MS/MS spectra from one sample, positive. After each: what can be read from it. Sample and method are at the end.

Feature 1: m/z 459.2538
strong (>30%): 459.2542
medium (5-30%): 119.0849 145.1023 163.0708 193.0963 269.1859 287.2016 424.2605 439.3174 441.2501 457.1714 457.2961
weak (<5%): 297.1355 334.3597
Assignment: Small ions: 119.0849 C9H11+. Observed at 3.7 min.

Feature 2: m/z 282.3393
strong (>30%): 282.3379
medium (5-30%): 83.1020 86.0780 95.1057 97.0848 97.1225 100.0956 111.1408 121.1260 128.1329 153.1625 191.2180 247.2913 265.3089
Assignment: Unassigned. Observed at 5.9 min.

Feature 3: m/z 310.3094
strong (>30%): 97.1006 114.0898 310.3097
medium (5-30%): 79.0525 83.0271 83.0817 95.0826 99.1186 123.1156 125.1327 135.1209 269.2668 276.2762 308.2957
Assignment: Probably FA 20:1 amide, C20H39NO, as [M+H]+. Observed at 6.7 min.

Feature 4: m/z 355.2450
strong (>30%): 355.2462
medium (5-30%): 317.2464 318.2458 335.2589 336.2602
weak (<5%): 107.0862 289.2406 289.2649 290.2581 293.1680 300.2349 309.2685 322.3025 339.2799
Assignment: Unknown. Observed at 4.7 min.

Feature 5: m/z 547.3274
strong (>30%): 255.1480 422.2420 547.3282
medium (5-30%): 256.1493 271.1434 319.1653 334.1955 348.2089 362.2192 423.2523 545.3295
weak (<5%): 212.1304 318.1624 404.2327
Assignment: Unassigned. Observed at 3.4 min.

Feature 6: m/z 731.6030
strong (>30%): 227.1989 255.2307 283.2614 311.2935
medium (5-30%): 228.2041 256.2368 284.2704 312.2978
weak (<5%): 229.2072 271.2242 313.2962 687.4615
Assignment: Ranked ion formulas (unconfirmed): C41H84N2O6P+ (85% of fragment height). Observed at 9.3 min.

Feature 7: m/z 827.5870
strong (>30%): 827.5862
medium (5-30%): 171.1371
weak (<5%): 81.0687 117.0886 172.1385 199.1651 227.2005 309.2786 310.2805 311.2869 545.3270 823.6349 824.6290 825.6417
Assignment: Small ions: 171.1371 C10H19O2+, 81.0687 C6H9+. Observed at 7.5 min.

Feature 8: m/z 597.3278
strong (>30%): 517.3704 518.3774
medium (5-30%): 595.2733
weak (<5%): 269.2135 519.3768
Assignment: [M+Na]+ of C26H54O11S; a weak lead is CCCCCCCCCCCCOCCOCCOCCOCCOCCOCCOCCOS(=O)(=O)O or something close to it. Another ion of the same compound would help confirm this. Observed at 3.7 min.
Peak formulas, by exact mass: 517.3704 = C26H54NaO8+ (loss of SO3)

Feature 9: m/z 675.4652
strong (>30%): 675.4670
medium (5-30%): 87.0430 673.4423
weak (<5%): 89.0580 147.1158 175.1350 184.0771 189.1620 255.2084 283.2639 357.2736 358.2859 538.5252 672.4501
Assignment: Small ions: 147.1158 C11H15+, 89.0580 C4H9O2+, 87.0430 C4H7O2+. Observed at 11.9 min.

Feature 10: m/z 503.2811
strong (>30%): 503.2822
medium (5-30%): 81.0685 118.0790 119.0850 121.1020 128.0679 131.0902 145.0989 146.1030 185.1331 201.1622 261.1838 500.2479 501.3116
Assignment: Small ions: 119.0850 C9H11+, 81.0685 C6H9+. Observed at 3.6 min.

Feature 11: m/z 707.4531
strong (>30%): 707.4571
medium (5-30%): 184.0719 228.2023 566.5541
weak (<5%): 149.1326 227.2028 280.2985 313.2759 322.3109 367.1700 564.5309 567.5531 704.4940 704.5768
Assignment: Unassigned. Observed at 11.6 min.

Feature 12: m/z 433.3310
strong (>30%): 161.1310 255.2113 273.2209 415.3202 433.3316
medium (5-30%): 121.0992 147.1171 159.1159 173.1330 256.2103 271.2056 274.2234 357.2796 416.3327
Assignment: Small ions: 161.1310 C12H17+, 159.1159 C12H15+. Observed at 4.7 min.

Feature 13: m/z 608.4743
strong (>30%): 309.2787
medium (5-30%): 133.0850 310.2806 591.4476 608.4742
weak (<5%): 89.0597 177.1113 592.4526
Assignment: Ion formula probably C32H66NO9+. Another ion of the same compound would help confirm this. Observed at 5.9 min.

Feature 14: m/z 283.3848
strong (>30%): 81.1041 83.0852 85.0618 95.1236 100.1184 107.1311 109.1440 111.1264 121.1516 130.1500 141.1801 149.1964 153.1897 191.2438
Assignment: Small ions: 83.0852 C6H11+. Observed at 6.0 min.

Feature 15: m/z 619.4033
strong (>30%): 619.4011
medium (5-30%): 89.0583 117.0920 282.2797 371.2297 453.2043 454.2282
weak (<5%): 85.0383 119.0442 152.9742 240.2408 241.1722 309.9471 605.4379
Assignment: Small ions: 89.0583 C4H9O2+, 85.0383 C3H5N2O+. Observed at 11.7 min.

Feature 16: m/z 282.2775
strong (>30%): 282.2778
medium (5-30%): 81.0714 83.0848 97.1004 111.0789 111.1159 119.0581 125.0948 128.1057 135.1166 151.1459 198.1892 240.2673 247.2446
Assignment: Ion formula probably C18H36NO+. Observed at 12.0 min.
Peak formulas, by exact mass: 282.2778 = C18H36NO+ (precursor); 240.2673 = C16H34N+ (loss of C2H2O); 151.1459 = C11H19+; 135.1166 = C10H15+; 128.1057 = C7H14NO+; 125.0948 = C8H13O+; 111.1159 = C8H15+; 111.0789 = C7H11O+; 97.1004 = C7H13+; 83.0848 = C6H11+

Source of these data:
Source: Homo sapiens
MS platform: maXis
Sample: extract: 90% ethanol; method: RP C18 LC-MS/MS positive, maXis qTOF; material: feces (swab extract)
Title: AMG 500 antibiotics 09222016
